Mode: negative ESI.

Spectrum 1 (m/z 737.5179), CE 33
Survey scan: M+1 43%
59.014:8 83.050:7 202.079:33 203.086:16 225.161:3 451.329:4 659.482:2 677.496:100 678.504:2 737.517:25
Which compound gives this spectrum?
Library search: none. No formula scored well. Losses from the precursor: C2H4O2 to 677.496. Small ions: 83.050 C5H7O-, 59.014 C2H3O2-. Elutes at 229 s.

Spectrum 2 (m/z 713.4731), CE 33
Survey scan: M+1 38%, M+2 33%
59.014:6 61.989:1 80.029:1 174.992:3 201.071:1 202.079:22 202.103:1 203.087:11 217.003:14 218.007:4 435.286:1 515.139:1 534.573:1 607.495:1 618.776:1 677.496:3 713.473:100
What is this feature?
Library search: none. No formula scored well. Losses from the precursor: HCl to 677.496. Small ions: 59.014 C2H3O2-. Elutes at 235 s.

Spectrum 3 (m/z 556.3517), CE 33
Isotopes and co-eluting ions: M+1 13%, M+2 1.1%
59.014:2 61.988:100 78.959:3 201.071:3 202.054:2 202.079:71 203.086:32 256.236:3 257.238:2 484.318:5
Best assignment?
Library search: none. Candidate ion formulas, none certain: C28H51N3O6P- (score 0.35, explains 77%). Elutes at 235 s.

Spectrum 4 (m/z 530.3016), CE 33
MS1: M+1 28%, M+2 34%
78.959:3 130.947:3 201.072:5 202.079:100 202.103:3 203.086:59 255.233:23[C16H31O2-] 333.282:3 444.478:3 480.309:28 530.300:14[C24H50ClNO7P- (precursor)]
What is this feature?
Probably LPC 16:0, C24H50NO7P, as [M+Cl]-. A better scan would help confirm this. (p = 0.79). Elutes at 236 s.

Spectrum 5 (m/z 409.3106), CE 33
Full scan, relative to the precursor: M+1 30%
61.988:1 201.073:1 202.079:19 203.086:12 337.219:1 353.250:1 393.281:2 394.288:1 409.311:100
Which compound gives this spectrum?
C28H41O2-; most likely C28H42O2 as [M-H]-. No structure assigned. Elutes at 237 s.

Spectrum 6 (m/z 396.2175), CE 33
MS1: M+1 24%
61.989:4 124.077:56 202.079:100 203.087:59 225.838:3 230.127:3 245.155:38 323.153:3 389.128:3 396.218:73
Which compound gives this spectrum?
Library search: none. Candidate ion formulas, none certain: C24H30NO4- (score 0.84, explains 87%). Top candidate: [M-H]- of C24H31NO4. Assuming C24H30NO4-: main product ions: 245.155 C16H21O2-, 124.077 C7H10NO-. Elutes at 237 s.

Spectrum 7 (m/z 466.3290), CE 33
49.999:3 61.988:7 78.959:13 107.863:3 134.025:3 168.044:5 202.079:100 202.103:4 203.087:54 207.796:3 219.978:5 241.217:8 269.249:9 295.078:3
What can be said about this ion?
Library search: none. Candidate ion formulas, none certain: C23H49NO6P- (score 0.57, explains 63%). Top candidate: [M-H]- of C23H50NO6P. Assuming C23H49NO6P-: fragments: 269.249 C17H33O2-, 241.217 C15H29O2-, 168.044 C4H11NO4P-, 78.959 O3P-. The spectrum may be mixed. Elutes at 238 s.

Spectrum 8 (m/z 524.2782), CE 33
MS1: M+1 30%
59.014:6[C2H3O2-] 61.988:3 67.062:2 78.959:9[O3P-] 196.037:3 201.071:4 202.054:3 202.079:100 203.087:54 220.279:3 227.201:13[C14H27O2-] 329.247:19 452.277:14
Best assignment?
Tentative composition C27H43NO7P-. (p = 0.57). Elutes at 240 s.

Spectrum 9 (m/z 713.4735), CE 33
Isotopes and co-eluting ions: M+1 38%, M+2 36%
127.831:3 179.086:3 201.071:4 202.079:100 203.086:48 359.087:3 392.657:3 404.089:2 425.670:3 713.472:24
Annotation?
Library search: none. Candidate ion formulas, none certain: C53H61O- (score 0.09, explains 78%). Elutes at 240 s.

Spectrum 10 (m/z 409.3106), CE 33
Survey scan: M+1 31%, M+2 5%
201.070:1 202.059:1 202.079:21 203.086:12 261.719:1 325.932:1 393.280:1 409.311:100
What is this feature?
C28H41O2-; most likely C28H42O2 as [M-H]-. No structure assigned. Elutes at 242 s.

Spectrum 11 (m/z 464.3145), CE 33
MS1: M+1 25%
61.988:2 78.959:44[O3P-] 139.882:2 140.012:11[C2H7NO4P-] 148.089:2 201.071:2 202.079:61 202.103:2 203.086:34 267.234:5[C17H31O2-] 286.103:2 403.261:6[C21H40O5P-] 464.316:100[C23H47NO6P- (precursor)]
Which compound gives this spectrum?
C23H47NO6P-; most likely C23H48NO6P as [M-H]-. No structure assigned. (p = 0.91). Elutes at 244 s.

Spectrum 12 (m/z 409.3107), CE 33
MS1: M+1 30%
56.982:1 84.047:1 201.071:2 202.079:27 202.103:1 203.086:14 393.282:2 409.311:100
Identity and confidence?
C28H41O2-; most likely C28H42O2 as [M-H]-. No structure assigned. Elutes at 248 s.

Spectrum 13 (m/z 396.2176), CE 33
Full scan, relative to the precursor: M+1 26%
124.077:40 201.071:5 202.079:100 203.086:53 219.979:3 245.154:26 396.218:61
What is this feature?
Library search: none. Candidate ion formulas, none certain: C24H30NO4- (score 0.89, explains 95%). Top candidate: [M-H]- of C24H31NO4. Assuming C24H30NO4-: fragment formulas: 245.154 C16H21O2-, 124.077 C7H10NO-. Elutes at 249 s.

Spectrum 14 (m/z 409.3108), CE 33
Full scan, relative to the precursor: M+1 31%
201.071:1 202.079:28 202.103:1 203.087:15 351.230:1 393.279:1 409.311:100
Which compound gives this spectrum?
C28H41O2-; most likely C28H42O2 as [M-H]-. No structure assigned. Elutes at 253 s.

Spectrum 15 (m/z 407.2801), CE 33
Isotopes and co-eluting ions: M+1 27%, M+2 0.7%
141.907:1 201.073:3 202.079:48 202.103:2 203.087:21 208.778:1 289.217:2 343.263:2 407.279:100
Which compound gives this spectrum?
Composition C24H39O5-; not identified further. Elutes at 257 s.

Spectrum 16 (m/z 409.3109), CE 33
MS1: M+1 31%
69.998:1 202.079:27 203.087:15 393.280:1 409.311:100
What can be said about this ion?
C28H41O2-; most likely C28H42O2 as [M-H]-. No structure assigned. Elutes at 259 s.

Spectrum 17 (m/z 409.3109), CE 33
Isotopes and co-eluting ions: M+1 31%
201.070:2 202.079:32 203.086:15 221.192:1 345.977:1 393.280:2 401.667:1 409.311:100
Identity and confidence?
C28H41O2-; most likely C28H42O2 as [M-H]-. No structure assigned. Elutes at 264 s.

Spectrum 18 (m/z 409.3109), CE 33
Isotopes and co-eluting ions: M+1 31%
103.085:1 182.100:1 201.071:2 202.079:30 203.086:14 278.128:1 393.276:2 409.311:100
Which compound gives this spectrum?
C28H41O2-; most likely C28H42O2 as [M-H]-. No structure assigned. Elutes at 270 s.

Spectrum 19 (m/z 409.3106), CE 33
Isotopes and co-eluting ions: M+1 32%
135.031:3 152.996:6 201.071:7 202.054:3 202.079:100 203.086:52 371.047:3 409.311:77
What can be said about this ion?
Tentative composition C28H41O2-. Elutes at 276 s.

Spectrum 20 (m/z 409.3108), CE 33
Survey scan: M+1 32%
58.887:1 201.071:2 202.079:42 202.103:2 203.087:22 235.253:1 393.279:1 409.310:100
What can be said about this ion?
C28H41O2-; most likely C28H42O2 as [M-H]-. No structure assigned. Elutes at 281 s.

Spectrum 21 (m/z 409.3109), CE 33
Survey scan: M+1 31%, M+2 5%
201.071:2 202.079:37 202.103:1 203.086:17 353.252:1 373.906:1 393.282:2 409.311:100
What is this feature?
C28H41O2-; most likely C28H42O2 as [M-H]-. No structure assigned. Elutes at 287 s.

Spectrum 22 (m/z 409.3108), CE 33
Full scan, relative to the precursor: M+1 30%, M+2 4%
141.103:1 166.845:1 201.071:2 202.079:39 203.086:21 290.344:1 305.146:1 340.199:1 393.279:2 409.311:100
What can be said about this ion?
C28H41O2-; most likely C28H42O2 as [M-H]-. No structure assigned. Elutes at 292 s.

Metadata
MS platform: Thermo Orbitrap Exploris 120
Preparation in this study: 25 mg colon homogenized in cold 80% methanol, dried, reconstituted; HILIC (BEH Amide) LC on Orbitrap Exploris 120, negative ESI, m/z 70-1050; pooled QC injected every 10 runs.
Sample metadata: run type: pooled QC; material: Colon; chromatography: HILIC; ACQUITY UPLC BEH Amide (150 x 2.1 mm, 1.7 μm)
Title: The colon tissues from TIGARf/f mice,DSS-induced TIGARf/f mice,TIGARf/fVil1-Cre mice and DSS-induced TIGARf/fVil1-Cre mice
Accession: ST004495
